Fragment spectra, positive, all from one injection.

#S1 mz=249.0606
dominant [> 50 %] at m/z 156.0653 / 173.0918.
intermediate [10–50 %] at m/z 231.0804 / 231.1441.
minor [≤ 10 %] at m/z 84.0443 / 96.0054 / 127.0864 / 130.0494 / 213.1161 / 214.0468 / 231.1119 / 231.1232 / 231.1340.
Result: Small ions: 130.0494 C5H8NO3+, 84.0443 C4H6NO+.

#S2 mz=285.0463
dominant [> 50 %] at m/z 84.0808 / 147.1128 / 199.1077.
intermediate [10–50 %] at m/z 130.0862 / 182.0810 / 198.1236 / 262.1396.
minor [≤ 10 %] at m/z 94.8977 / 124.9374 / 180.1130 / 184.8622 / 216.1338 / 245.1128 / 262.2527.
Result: Small ions: 84.0808 C5H10N+. Possible markers: 84.0808 (lysine or pipecolate immonium).

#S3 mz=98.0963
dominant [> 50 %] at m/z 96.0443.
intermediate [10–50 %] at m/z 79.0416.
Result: Ion formula C6H12N+; adduct and structure open. Much of the strong signal is not assigned to this ion.
